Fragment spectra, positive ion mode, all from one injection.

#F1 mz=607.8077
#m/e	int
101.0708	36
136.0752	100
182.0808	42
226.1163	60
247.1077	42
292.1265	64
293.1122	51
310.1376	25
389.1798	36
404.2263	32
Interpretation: By mass alone: 101.0708 C4H9N2O+. It comes off at 3.9 min.

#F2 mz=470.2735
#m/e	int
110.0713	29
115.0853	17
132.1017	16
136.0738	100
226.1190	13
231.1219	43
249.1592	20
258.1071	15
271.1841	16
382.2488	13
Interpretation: Unknown. It comes off at 3.9 min.

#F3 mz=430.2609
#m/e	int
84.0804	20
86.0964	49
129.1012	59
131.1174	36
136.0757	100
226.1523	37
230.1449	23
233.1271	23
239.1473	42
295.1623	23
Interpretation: By mass alone: 86.0964 C5H12N+, 84.0804 C5H10N+. Often a marker: 86.0964 (leucine or isoleucine immonium), 84.0804 (lysine or pipecolate immonium); isomers are possible. It comes off at 3.9 min.

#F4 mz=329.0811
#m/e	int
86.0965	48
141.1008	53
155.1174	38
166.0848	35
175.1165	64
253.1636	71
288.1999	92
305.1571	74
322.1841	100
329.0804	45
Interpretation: By mass alone: 86.0965 C5H12N+. Often a marker: 86.0965 (leucine or isoleucine immonium); isomers are possible. It comes off at 3.9 min.

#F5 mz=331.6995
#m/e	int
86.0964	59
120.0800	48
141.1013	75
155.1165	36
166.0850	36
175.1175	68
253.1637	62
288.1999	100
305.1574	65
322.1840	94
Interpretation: By mass alone: 120.0800 C8H10N+, 86.0964 C5H12N+. Often a marker: 120.0800 (phenylalanine immonium), 86.0964 (leucine or isoleucine immonium); isomers are possible. It comes off at 4.0 min.

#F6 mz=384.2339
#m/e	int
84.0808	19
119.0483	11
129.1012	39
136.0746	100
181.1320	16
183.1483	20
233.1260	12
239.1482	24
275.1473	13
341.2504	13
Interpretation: By mass alone: 84.0808 C5H10N+. Often a marker: 84.0808 (lysine or pipecolate immonium); isomers are possible. It comes off at 4.0 min.

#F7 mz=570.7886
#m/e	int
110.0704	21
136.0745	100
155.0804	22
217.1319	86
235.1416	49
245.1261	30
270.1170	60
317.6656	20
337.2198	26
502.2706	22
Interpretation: Unassigned. It comes off at 4.0 min.

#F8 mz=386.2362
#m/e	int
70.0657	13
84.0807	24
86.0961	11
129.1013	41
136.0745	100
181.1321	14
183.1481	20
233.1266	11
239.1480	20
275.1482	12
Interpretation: By mass alone: 86.0961 C5H12N+, 84.0807 C5H10N+, 70.0657 C4H8N+. Often a marker: 84.0807 (lysine or pipecolate immonium); isomers are possible. It comes off at 4.0 min.

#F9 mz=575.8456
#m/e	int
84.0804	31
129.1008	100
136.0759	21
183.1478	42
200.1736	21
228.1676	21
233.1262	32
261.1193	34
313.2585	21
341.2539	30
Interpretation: By mass alone: 136.0759 C8H10NO+, 84.0804 C5H10N+. Often a marker: 136.0759 (tyrosine immonium), 84.0804 (lysine or pipecolate immonium); isomers are possible. It comes off at 4.0 min.

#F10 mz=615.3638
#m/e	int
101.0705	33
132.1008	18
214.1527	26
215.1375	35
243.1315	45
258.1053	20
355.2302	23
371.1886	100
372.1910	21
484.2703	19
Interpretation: By mass alone: 101.0705 C4H9N2O+. It comes off at 4.0 min.

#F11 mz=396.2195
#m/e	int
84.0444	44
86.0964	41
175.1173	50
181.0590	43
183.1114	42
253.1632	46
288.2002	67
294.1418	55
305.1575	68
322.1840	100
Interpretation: Losses from the precursor: C3H9NO2 to 305.1575. By mass alone: 86.0964 C5H12N+, 84.0444 C4H6NO+. Often a marker: 86.0964 (leucine or isoleucine immonium), 84.0444 (glutamate or glutamine fragment); isomers are possible. It comes off at 4.0 min.

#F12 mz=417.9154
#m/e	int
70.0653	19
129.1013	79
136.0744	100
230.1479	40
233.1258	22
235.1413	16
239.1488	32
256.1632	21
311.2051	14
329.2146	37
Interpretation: By mass alone: 70.0653 C4H8N+. Often a marker: 70.0653 (proline immonium); isomers are possible. It comes off at 4.0 min.

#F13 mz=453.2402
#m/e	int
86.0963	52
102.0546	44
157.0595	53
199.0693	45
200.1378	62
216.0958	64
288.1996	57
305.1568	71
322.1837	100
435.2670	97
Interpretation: By mass alone: 102.0546 C4H8NO2+, 86.0963 C5H12N+. Often a marker: 86.0963 (leucine or isoleucine immonium); isomers are possible. It comes off at 4.0 min.

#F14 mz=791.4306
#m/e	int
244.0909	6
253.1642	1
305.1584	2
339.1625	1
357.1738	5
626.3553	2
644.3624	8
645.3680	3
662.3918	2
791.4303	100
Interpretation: Unknown. It comes off at 4.0 min.

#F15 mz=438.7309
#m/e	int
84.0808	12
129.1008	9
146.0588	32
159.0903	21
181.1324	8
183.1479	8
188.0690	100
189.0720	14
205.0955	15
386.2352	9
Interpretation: By mass alone: 84.0808 C5H10N+. It comes off at 4.1 min.

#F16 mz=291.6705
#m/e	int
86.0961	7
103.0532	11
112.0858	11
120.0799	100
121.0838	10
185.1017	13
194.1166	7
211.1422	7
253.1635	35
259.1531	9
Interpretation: By mass alone: 86.0961 C5H12N+. It comes off at 4.1 min.

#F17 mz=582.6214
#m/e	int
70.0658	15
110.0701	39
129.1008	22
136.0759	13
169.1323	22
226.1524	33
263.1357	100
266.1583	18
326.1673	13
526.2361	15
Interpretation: By mass alone: 70.0658 C4H8N+. It comes off at 4.1 min.

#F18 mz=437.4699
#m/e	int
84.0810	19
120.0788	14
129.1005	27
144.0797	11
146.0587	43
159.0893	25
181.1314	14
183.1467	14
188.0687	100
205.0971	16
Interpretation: By mass alone: 84.0810 C5H10N+. Often a marker: 84.0810 (lysine or pipecolate immonium); isomers are possible. It comes off at 4.1 min.

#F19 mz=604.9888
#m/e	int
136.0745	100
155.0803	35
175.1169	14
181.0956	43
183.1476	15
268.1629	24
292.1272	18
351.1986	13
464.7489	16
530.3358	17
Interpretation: No annotation. It comes off at 4.1 min.

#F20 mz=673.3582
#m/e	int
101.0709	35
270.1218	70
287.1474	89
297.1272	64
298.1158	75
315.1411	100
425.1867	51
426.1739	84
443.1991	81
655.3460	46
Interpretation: Losses from the precursor: H2O to 655.3460. By mass alone: 101.0709 C4H9N2O+. Formula candidates: C37H44F3N8O+ (score 0.50, explains 100%); C39H47F2N4O4+ (score 0.50, explains 100%). It comes off at 4.2 min.

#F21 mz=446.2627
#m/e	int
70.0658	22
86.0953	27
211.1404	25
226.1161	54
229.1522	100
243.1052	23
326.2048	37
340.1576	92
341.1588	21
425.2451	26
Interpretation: By mass alone: 70.0658 C4H8N+. Often a marker: 70.0658 (proline immonium); isomers are possible. It comes off at 4.2 min.

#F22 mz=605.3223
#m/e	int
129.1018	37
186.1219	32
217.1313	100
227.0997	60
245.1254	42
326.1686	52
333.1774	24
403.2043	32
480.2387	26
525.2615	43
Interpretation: Unassigned. It comes off at 4.2 min.

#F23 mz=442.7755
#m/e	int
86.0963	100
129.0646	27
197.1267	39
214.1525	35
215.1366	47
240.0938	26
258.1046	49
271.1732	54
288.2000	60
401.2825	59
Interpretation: By mass alone: 86.0963 C5H12N+. Often a marker: 86.0963 (leucine or isoleucine immonium); isomers are possible. It comes off at 4.2 min.

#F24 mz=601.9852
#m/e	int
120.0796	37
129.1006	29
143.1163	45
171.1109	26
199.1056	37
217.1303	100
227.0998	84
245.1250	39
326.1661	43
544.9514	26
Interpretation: Unknown. It comes off at 4.2 min.

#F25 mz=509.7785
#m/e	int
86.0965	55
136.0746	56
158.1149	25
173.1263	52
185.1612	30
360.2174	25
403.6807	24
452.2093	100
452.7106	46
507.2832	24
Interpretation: By mass alone: 86.0965 C5H12N+. Often a marker: 86.0965 (leucine or isoleucine immonium); isomers are possible. It comes off at 4.2 min.

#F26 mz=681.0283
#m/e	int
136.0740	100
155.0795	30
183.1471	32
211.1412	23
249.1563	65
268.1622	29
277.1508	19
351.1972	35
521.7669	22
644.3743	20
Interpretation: No annotation. It comes off at 4.2 min.

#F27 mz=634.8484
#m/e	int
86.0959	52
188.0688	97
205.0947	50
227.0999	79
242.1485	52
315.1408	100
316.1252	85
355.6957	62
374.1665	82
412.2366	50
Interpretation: By mass alone: 86.0959 C5H12N+. Often a marker: 86.0959 (leucine or isoleucine immonium); isomers are possible. It comes off at 4.3 min.

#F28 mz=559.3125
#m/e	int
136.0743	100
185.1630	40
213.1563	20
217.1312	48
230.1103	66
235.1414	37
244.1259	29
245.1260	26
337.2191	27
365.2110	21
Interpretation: Unknown. It comes off at 4.3 min.

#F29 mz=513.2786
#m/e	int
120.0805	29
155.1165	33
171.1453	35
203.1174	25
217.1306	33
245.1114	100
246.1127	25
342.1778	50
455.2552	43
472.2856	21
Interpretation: By mass alone: 120.0805 C8H10N+. Often a marker: 120.0805 (phenylalanine immonium); isomers are possible. It comes off at 4.3 min.

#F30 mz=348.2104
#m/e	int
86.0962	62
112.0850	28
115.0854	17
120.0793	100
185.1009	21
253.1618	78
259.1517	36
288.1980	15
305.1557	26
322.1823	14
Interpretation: By mass alone: 86.0962 C5H12N+. Often a marker: 86.0962 (leucine or isoleucine immonium); isomers are possible. It comes off at 4.4 min.

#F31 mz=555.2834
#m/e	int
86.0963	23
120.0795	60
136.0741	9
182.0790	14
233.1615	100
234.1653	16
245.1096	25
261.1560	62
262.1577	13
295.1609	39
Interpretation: Best ion formula, uncertain: C29H39N4O7+. This spectrum alone may not be enough to confirm it. Confidence 0.50. It comes off at 4.4 min.
Assigned peaks: m/z 295.1609 C10H23N4O6+ | m/z 261.1560 C10H21N4O4+ | m/z 245.1096 C5H17N4O7+ | m/z 233.1615 C9H21N4O3+ | m/z 86.0963 C5H12N+

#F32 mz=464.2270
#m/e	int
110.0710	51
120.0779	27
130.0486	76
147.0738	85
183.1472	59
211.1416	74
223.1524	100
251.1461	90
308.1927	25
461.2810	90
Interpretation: By mass alone: 110.0710 C5H8N3+. Often a marker: 110.0710 (histidine immonium); isomers are possible. It comes off at 4.4 min.

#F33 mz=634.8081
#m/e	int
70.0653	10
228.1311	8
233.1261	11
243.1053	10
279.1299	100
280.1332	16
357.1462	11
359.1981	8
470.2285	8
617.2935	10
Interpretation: By mass alone: 70.0653 C4H8N+. It comes off at 4.4 min.

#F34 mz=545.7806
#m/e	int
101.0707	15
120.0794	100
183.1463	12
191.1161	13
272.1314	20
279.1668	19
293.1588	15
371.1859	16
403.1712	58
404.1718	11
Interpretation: By mass alone: 101.0707 C4H9N2O+. It comes off at 4.4 min.

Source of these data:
Source given for the study: food metagenome
Instrument: maXis
Sample metadata: setting: solid material, frozen; material: Cheese_cow_semi_hard_or_soft; extract: ethanol-water (19:1); method: C18 reverse phase UHPLC, ESI positive, Bruker maXis impact HD
Project: GFOP - Food - Beverage - Data set 1
